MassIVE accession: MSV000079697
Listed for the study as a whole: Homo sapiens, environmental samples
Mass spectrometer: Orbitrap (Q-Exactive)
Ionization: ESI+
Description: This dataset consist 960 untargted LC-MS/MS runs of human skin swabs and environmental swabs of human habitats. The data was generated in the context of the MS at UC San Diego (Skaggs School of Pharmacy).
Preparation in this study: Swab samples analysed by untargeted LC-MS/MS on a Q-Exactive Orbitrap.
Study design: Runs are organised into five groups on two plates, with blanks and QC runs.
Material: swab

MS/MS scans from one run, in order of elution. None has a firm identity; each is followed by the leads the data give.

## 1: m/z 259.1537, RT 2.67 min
111.044 100 C6H7O2+
259.154 67 precursor
129.055 59 C6H9O3+
101.060 47 C5H9O2+
207.138 29
169.086 24 C9H13O3+ (C4H10O2 lost)
187.096 23 C9H15O4+ (C4H8O lost)
147.065 22 C6H11O4+
225.148 22
83.050 21 C5H7O+
95.086 9 C7H11+
137.096 8 C9H13O+
112.048 8
99.044 7 C5H7O2+
123.081 5 C8H11O+
141.091 4 C8H13O2+
97.065 4 C6H9O+
205.073 4
130.058 4
149.096 3
81.070 3
102.063 3
189.127 3
75.045 3
Annotation: Tentative composition C13H23O5+. Confidence 0.67.

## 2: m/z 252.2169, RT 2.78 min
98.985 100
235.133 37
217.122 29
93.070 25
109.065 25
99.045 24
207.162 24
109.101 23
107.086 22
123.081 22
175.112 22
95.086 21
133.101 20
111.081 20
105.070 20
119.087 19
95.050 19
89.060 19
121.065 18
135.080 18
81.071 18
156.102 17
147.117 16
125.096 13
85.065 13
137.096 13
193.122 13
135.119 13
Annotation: No formula scored well. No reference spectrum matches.

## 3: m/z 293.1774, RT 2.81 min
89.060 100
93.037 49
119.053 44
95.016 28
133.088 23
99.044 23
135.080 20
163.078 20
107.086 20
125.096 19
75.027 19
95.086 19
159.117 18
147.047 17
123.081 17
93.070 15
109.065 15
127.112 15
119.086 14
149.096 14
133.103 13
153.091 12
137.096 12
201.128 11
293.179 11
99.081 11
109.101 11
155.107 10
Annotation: Formula candidates: C14H29O4S+, score 0.51. The first would be C14H28O4S as [M+H]+. Under C14H29O4S+: main product ions: 163.078 C7H15O2S+, 159.117 C12H15+, 155.107 C9H15O2+, 153.091 C9H13O2+, 149.096 C10H13O+, 147.047 C6H11O2S+, 137.096 C9H13O+, 135.080 C9H11O+, 127.112 C8H15O+, 125.096 C8H13O+, 123.081 C8H11O+, 119.086 C9H11+, 119.053 C5H11OS+, 109.101 C8H13+, 109.065 C7H9O+, 107.086 C8H11+, 99.081 C6H11O+, 99.044 C5H7O2+, 95.086 C7H11+, 95.016 C2H7O2S+, 93.070 C7H9+, 93.037 C3H9OS+, 75.027 C3H7S+. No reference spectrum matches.

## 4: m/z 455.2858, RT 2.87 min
89.060 100 C4H9O2+
87.045 55 C4H7O2+
133.086 52 C6H13O3+
85.065 26 C5H9O+
129.091 23 C7H13O2+
177.115 10
173.117 9 C9H17O3+
123.044 8 C7H7O2+
439.177 7
90.064 6
117.093 5
99.045 4 C5H7O2+
109.066 4
125.098 3
134.091 3
111.082 3
447.355 3
Annotation: Tentative composition C21H43O10+. Confidence 0.51.

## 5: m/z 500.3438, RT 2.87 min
89.060 100 C4H9O2+
133.086 96 C6H13O3+
500.345 46 precursor
87.045 44 C4H7O2+
129.091 40 C7H13O2+
177.112 34 C8H17O4+
85.065 28 C5H9O+
173.117 25 C9H17O3+
455.284 23 C21H43O10+ (C2H7N lost)
181.052 19
147.067 19 C9H9NO+•
129.056 13
469.258 11
111.046 11
117.093 11
109.066 9
131.072 9
98.986 9
123.082 8
99.046 8
137.062 8
101.061 7
95.050 7
456.293 4
123.045 4 C7H7O2+
135.082 4
90.064 4
151.076 4
Annotation: Tentative composition C23H50NO10+. This ion alone may not settle the call. Confidence 0.62.

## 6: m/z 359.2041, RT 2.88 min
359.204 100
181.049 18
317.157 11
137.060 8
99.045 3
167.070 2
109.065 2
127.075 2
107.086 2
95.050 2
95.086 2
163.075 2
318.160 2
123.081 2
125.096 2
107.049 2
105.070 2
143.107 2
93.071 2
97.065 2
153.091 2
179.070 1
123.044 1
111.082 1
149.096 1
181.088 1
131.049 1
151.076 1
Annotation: Precursor loses C3H6 to 317.157. Small ions: 149.096 C10H13O+, 127.075 C7H11O2+, 125.096 C8H13O+, 123.081 C8H11O+, 123.044 C7H7O2+, 109.065 C7H9O+, 107.086 C8H11+, 107.049 C7H7O+, 105.070 C8H9+, 99.045 C5H7O2+, 97.065 C6H9O+, 95.086 C7H11+, 95.050 C6H7O+. Formula candidates: C16H32NaO7+, score 0.13. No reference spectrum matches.

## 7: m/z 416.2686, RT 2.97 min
89.060 100 C4H9O2+
119.053 75 C5H11OS+
163.078 59 C7H15O2S+
147.047 51 C6H11O2S+
93.037 49 C3H9OS+
133.086 45 C6H13O3+
95.016 37 C2H7O2S+
167.070 30 C9H11O3+
233.078 29
207.105 29 C9H19O3S+
75.027 28 C3H7S+
177.112 14 C8H17O4+
381.230 12 C18H37O6S+ (H2O + NH3 lost)
251.131 12
181.049 12
234.082 11
77.006 9 C2H5OS+
164.080 6
121.032 6 C4H9O2S+
165.058 6
145.068 5 C7H13OS+
173.060 5
87.045 5 C4H7O2+
90.063 5
148.049 5
191.073 4
382.233 4
120.053 4
Annotation: Tentative composition C18H42NO7S+. This spectrum alone may not be enough to confirm it. Confidence 0.64.
Chance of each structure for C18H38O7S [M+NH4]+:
  2-[2-(2-dodecoxyethoxy)ethoxy]ethyl hydrogen sulfate, CCCCCCCCCCCCOCCOCCOCCOS(=O)(=O)O, p=18%
  something else, p=82%

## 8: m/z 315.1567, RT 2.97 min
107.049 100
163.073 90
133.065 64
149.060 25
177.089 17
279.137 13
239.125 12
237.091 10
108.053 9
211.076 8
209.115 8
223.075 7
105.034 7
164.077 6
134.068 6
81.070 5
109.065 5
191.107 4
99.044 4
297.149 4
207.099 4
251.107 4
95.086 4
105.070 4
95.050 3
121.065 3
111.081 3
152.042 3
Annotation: Small ions: 107.049 C7H7O+, 81.070 C6H9+. Formula candidates: C17H24NaO4+, score 0.09. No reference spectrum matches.

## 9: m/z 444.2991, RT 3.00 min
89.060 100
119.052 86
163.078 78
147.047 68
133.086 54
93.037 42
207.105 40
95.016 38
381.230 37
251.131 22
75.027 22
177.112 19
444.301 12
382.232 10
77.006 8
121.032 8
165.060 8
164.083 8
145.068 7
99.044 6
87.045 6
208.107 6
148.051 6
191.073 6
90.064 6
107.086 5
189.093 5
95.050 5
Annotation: Small ions: 133.086 C6H13O3+, 107.086 C8H11+, 99.044 C5H7O2+, 95.050 C6H7O+, 89.060 C4H9O2+, 87.045 C4H7O2+. Often a marker: 133.086 (polyethylene glycol unit), 89.060 (polyethylene glycol unit); isomers are possible. No formula scored well. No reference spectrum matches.

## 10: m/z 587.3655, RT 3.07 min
89.060 100 C4H9O2+
87.045 56 C4H7O2+
133.086 52 C6H13O3+
129.091 23 C7H13O2+
85.065 21 C5H9O+
177.112 9 C8H17O4+
117.091 8 C6H13O2+
181.050 7 C9H9O4+
173.118 6 C9H17O3+
90.064 5
134.091 4
131.072 4
447.356 3
Annotation: Tentative composition C27H55O13+. This ion alone may not settle the call. Confidence 0.64.

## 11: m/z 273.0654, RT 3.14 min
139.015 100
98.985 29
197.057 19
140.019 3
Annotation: Formula candidates: C14H15ClNaO2+, score 0.11. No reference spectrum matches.

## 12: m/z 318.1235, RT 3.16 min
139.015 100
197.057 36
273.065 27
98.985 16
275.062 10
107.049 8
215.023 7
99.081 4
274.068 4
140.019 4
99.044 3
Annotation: Precursor loses C2H7N to 273.065. Small ions: 107.049 C7H7O+. No formula scored well. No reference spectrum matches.

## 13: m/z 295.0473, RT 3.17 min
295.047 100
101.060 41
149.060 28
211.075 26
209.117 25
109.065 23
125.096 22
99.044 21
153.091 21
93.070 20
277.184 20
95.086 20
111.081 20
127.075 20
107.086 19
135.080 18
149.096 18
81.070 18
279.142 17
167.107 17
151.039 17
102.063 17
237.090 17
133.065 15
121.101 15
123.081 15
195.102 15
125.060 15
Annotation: Small ions: 135.080 C9H11O+, 127.075 C7H11O2+, 125.096 C8H13O+, 125.060 C7H9O2+, 123.081 C8H11O+, 111.081 C7H11O+, 109.065 C7H9O+, 107.086 C8H11+, 101.060 C5H9O2+, 99.044 C5H7O2+, 95.086 C7H11+, 93.070 C7H9+, 81.070 C6H9+. No formula scored well. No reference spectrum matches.

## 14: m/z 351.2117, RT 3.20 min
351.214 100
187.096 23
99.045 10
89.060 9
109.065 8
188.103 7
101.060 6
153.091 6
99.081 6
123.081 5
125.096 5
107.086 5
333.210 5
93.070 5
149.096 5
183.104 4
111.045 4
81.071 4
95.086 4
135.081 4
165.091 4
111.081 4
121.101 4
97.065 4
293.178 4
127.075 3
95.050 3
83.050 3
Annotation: Small ions: 149.096 C10H13O+, 135.081 C9H11O+, 127.075 C7H11O2+, 125.096 C8H13O+, 123.081 C8H11O+, 121.101 C9H13+, 111.081 C7H11O+, 111.045 C6H7O2+, 109.065 C7H9O+, 107.086 C8H11+, 101.060 C5H9O2+, 99.081 C6H11O+, 99.045 C5H7O2+, 97.065 C6H9O+, 95.086 C7H11+, 95.050 C6H7O+, 93.070 C7H9+, 89.060 C4H9O2+, 83.050 C5H7O+, 81.071 C6H9+. Often a marker: 89.060 (polyethylene glycol unit); isomers are possible. Formula candidates: C15H31N2O7+, score 0.09. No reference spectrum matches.

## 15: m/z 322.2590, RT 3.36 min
89.060 100 C4H9O2+
157.122 87 C9H17O2+
277.201 64 C14H29O5+ (C2H7N lost)
135.080 57 C9H11O+
99.044 54 C5H7O2+
99.081 51 C6H11O+
109.065 43 C7H9O+
81.071 40 C6H9+
101.060 39 C5H9O2+
305.180 38
123.081 38 C8H11O+
95.050 38 C6H7O+
115.076 37 C6H11O2+
149.096 36 C10H13O+
93.037 35
95.086 35 C7H11+
97.065 35 C6H9O+
287.169 33
107.087 33
133.086 33 C6H13O3+
145.068 31
153.093 29
93.071 28 C7H9+
125.096 27 C8H13O+
165.091 27 C10H13O2+
105.071 27
111.082 26
205.122 26
Annotation: Ion C16H36NO5+, likely [M+NH4]+ of C16H32O5; structure open. Confidence 0.77.

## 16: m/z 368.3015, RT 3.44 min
131.107 100 C7H15O2+
323.243 34 C16H35O6+ (C2H7N lost)
99.044 22 C5H7O2+
89.060 19 C4H9O2+
95.086 12 C7H11+
123.081 11 C8H11O+
107.087 11
165.091 11 C10H13O2+
121.102 11 C9H13+
189.151 10 C13H19N+•
95.050 10 C6H7O+
93.070 10 C7H9+
117.091 10 C6H13O2+
183.138 10 C11H19O2+
81.070 10 C6H9+
109.065 9 C7H9O+
111.081 9 C7H11O+
135.082 9
97.065 8 C6H9O+
183.101 8 C10H15O3+
132.110 8
133.086 8 C6H13O3+
137.098 8
125.096 8 C8H13O+
181.052 8
167.107 7 C10H15O2+
101.060 7 C5H9O2+
149.098 7
Annotation: Ion C18H42NO6+, likely [M+NH4]+ of C18H38O6; structure open. Confidence 0.78.

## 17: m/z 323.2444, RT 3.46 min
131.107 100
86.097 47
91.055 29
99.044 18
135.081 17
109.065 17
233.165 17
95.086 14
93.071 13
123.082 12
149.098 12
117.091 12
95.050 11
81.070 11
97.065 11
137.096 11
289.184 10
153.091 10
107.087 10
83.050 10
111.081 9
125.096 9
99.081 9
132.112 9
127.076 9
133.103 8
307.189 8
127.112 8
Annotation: Small ions: 131.107 C7H15O2+, 117.091 C6H13O2+, 111.081 C7H11O+, 109.065 C7H9O+, 99.081 C6H11O+, 99.044 C5H7O2+, 97.065 C6H9O+, 95.086 C7H11+, 95.050 C6H7O+, 91.055 C7H7+, 86.097 C5H12N+, 83.050 C5H7O+, 81.070 C6H9+. Often a marker: 91.055 (benzyl or tropylium), 86.097 (leucine or isoleucine immonium); isomers are possible. Formula candidates: C17H31N4O2+, score 0.11. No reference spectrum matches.

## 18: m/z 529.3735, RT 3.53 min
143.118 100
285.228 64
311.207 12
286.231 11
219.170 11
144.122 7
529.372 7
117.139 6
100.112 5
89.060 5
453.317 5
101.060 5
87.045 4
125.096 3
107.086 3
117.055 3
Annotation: Small ions: 143.118 C7H15N2O+, 117.139 C6H17N2+, 100.112 C6H14N+, 89.060 C4H9O2+. No formula scored well. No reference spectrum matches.

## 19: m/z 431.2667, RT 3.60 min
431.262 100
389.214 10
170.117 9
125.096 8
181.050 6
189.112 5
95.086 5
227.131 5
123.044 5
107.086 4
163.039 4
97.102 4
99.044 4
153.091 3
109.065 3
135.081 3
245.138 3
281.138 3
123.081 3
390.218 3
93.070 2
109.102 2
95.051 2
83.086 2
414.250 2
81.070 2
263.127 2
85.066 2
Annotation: Small ions: 135.081 C9H11O+, 125.096 C8H13O+, 123.081 C8H11O+, 123.044 C7H7O2+, 109.102 C8H13+, 109.065 C7H9O+, 107.086 C8H11+, 99.044 C5H7O2+, 97.102 C7H13+, 95.086 C7H11+, 93.070 C7H9+, 83.086 C6H11+, 81.070 C6H9+. No formula scored well. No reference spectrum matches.
